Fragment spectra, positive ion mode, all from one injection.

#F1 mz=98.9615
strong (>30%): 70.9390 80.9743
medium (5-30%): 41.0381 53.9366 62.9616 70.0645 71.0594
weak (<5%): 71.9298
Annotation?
Reads as inorganic or metal-containing ion. Estimated probability 0.80.

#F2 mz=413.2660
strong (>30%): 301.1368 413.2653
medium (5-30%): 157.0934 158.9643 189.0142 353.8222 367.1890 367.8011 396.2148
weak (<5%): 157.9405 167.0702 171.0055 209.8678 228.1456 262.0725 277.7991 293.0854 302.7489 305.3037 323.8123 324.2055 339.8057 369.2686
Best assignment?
The ion is C24H38NaO4+.

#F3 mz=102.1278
strong (>30%): 46.0651 [C2H8N+] 58.0649 [C3H8N+] 74.0961 [C4H12N+] 102.1275 [C6H16N+ (precursor)]
medium (5-30%): 41.0390 [C3H5+] 44.0493 [C2H6N+] 57.0695 [C4H9+] 72.0805 [C4H10N+] 73.9376
weak (<5%): 46.0288 59.0672 87.0674
What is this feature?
Likely Triethylamine, CCN(CC)CC (C6H15N, [M+H]+). Likely class: Organonitrogen compounds. Estimated probability 0.80.
Chance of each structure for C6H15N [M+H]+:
Triethylamine, CCN(CC)CC 80%
something else 20%

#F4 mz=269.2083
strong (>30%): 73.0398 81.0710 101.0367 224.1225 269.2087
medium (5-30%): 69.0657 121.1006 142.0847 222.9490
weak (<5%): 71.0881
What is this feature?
Unassigned.

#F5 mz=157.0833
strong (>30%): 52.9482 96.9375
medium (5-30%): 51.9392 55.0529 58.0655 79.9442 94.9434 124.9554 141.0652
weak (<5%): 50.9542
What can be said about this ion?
Reads as inorganic or metal-containing ion. Estimated probability 0.80.

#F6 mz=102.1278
strong (>30%): 46.0654 [C2H8N+] 58.0656 [C3H8N+] 74.0966 [C4H12N+] 102.1278 [C6H16N+ (precursor)]
medium (5-30%): 41.0388 [C3H5+] 44.0504 72.0814 [C4H10N+]
weak (<5%): 45.0342 55.0558 57.0695 59.0739 73.9263 73.9369
Identity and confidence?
Likely Triethylamine, CCN(CC)CC (C6H15N, [M+H]+). Likely class: Organonitrogen compounds. Estimated probability 0.80.
Chance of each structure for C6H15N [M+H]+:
Triethylamine, CCN(CC)CC 80%
something else 20%

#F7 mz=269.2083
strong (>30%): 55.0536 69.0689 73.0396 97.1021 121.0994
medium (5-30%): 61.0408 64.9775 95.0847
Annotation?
By mass alone: 55.0536 C4H7+.

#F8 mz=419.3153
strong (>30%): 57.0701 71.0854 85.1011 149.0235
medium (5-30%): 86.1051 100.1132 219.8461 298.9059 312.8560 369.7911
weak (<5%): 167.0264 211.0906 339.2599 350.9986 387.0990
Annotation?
Ranked ion formulas (unconfirmed): C26H43O4+ (53% of fragment height). If right, neutral C26H42O4, [M+H]+. Assuming C26H43O4+: fragment formulas: 149.0235 C8H5O3+, 85.1011 C6H13+, 71.0854 C5H11+, 57.0701 C4H9+. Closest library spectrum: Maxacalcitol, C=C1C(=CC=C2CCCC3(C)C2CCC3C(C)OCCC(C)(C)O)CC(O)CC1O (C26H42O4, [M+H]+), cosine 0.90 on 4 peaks; too weak to name it.

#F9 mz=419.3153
strong (>30%): 57.0700 [C4H9+] 71.0863 [C5H11+] 85.1013 [C6H13+] 149.0230 [C8H5O3+]
medium (5-30%): 41.0395 43.0541 [C3H7+] 72.0897 183.0648 [C9H11O4+] 185.0109 208.9263 279.8368 349.7662 387.8486
weak (<5%): 41.0003 136.0442 141.1248 152.1986 167.0314 202.1153 282.0598 308.8217 317.6748 330.9601 351.0028 355.8016 387.2408
Which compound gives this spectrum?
Tentative composition C26H43O4+. This spectrum alone may not be enough to confirm it. Estimated probability 0.75.

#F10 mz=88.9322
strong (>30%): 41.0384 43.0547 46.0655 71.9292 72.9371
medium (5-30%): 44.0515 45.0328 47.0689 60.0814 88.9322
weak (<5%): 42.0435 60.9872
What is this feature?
Reads as iron adduct ion (FeHO2+). Estimated probability 0.97.

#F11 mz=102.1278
strong (>30%): 46.0659 [C2H8N+] 58.0654 [C3H8N+] 74.0967 [C4H12N+] 102.1276 [C6H16N+ (precursor)]
medium (5-30%): 44.0503 [C2H6N+] 72.0803 [C4H10N+]
weak (<5%): 41.0387 [C3H5+] 57.0697 73.9401 87.0656
Best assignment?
Likely Triethylamine, CCN(CC)CC (C6H15N, [M+H]+). Likely class: Organonitrogen compounds. Estimated probability 0.80.
Chance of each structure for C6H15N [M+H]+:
Triethylamine, CCN(CC)CC 80%
something else 20%

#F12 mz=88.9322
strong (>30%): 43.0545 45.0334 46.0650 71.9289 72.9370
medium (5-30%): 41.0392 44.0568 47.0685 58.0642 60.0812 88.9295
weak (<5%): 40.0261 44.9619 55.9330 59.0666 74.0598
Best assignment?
Reads as iron adduct ion (FeHO2+). Estimated probability 0.97.

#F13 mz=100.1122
strong (>30%): 44.0501 [C2H6N+] 55.0547 [C4H7+] 58.0291 72.0804 [C4H10N+]
medium (5-30%): 41.0392 [C3H5+] 55.9335 56.0490 [C3H6N+] 69.0347 70.0647 [C4H8N+] 71.0494 71.0716 71.9295 72.9372 100.1124 [C6H14N+ (precursor)]
weak (<5%): 45.0336 83.0850
Identity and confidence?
Ion C6H14N+, likely [M+H]+ of C6H13N; structure open. Estimated probability 0.97.
Chance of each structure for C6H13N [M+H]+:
CC1CCCCN1 13%
Cyclohexylamine, NC1CCCCC1 6%
2,5-dimethylpyrrolidine, CC1CCC(C)N1 3%
something else 78%

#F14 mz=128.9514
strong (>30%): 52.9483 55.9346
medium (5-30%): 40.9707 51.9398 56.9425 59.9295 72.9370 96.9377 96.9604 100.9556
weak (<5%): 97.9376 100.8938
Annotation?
Reads as inorganic or metal-containing ion. Estimated probability 0.80.

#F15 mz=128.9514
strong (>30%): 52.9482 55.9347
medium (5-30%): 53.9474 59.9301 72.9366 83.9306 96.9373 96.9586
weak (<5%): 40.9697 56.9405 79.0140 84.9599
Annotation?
Reads as inorganic or metal-containing ion. Estimated probability 0.80.

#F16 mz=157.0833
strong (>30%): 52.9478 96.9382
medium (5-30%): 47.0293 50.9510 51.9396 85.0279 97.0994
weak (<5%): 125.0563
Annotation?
Reads as inorganic or metal-containing ion. Estimated probability 0.80.

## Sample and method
Organism: Homo sapiens
Mass spectrometer: 6545 Q-TOF LC/MS
Title: Metabolomics Workbench ST001753 - GNPS Modifying Chromatography Conditions for Improved Unknown Feature Identification in Untargeted Metabolomics
Tags: GNPS
MassIVE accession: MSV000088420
